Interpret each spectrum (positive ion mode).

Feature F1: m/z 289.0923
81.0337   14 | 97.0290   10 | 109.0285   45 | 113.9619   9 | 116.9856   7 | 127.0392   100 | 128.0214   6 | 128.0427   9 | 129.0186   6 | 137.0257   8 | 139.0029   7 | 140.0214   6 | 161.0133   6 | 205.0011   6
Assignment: Precursor loses C6H10O5 to 127.0392, C6H12O6 to 109.0285. Small ions: 97.0290 C5H5O2+. Formula: undetermined. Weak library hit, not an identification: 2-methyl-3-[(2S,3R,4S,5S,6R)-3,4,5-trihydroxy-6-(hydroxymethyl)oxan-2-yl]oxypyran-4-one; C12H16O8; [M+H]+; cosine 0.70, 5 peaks. Retention time: 0.3 min.

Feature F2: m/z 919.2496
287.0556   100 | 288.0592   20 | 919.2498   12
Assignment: Tentatively COc1cc(C=CC(=O)OCC2OC(Oc3cc4c(OC5OC(CO)C(O)C(O)C5O)cc(O)cc4[o+]c3-c3ccc(O)c(O)c3)C(OC3OCC(O)C(O)C3O)C(O)C2O)ccc1O or a related isomer (C42H47O23, [M]+). Likely class: Flavonoids. Retention time: 3.3 min.
Candidates for C42H47O23 [M]+, with the chance of each: COc1cc(C=CC(=O)OCC2OC(Oc3cc4c(OC5OC(CO)C(O)C(O)C5O)cc(O)cc4[o+]c3-c3ccc(O)c(O)c3)C(OC3OCC(O)C(O)C3O)C(O)C2O)ccc1O 14%; COc1cc(C=CC(=O)OCC2OC(OCC3OC(Oc4cc5c(O)cc(O)cc5[o+]c4-c4ccc(O)c(O)c4)C(OCC4OC(O)C(O)C4O)C(O)C3O)C(O)C(O)C2O)ccc1O 8%; Cyanidin 3-xylosyl(feruloylglucosyl)galactoside, COc1cc(C=CC(=O)OCC2OC(OCC3OC(Oc4cc5c(O)cc(O)cc5[o+]c4-c4ccc(O)c(O)c4)C(OC4OCC(O)C(O)C4O)C(O)C3O)C(O)C(O)C2O)ccc1O 7%; none of these 71%

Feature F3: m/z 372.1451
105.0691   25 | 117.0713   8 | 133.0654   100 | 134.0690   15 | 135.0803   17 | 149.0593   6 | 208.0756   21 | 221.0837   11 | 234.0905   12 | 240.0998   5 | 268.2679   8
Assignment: Ion formula probably C20H22NO6+. Retention time: 6.3 min.

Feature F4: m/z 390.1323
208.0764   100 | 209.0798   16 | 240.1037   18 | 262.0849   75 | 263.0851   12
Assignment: Ion formula probably C21H21NNaO5+. Retention time: 6.4 min.
Candidates for C21H21NO5 [M+Na]+, with the chance of each: CCOC(=O)C(C(=O)OCC)C1c2ccccc2NC(=O)c2ccccc21 16%; none of these 84%

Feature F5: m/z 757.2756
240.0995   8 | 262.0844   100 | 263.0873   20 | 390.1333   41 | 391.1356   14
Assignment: Candidate ion formulas, none certain: C42H42N2NaO10+, score 0.23. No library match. Retention time: 6.4 min.

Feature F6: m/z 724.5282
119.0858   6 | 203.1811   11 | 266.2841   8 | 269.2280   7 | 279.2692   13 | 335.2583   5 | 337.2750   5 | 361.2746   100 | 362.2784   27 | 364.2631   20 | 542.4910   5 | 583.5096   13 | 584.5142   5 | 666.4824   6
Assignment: Precursor loses C2H8NO4P to 583.5096. A weak lead: PE O-36:5, C41H74NO7P, [M+H]+. Retention time: 9.3 min.

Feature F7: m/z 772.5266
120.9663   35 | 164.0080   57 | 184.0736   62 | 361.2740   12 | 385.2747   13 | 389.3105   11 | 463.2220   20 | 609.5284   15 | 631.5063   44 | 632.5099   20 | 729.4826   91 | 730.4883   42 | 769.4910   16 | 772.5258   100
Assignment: Precursor loses C2H8NO4P to 631.5063. Ion formula probably C43H76NNaO7P+. Likely class: Glycerophospholipids. Retention time: 9.5 min.

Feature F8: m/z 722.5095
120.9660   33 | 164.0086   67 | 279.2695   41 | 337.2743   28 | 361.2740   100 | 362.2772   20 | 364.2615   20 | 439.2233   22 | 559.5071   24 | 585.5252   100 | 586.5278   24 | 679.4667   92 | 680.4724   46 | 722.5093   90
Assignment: Ion formula probably C39H74NNaO7P+. Retention time: 9.9 min.

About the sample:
Source given for the study: food metagenome
Instrument: maXis
Preparation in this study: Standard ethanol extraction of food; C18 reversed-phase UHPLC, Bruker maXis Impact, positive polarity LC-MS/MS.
Extract: ethanol
Material: Gumdrops
Method: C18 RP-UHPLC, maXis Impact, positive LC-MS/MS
Study: GFOP - Food - Plate13 complex
Keywords: Global FoodOmics, GFOP, food, complex foods, metabolome, microbiome
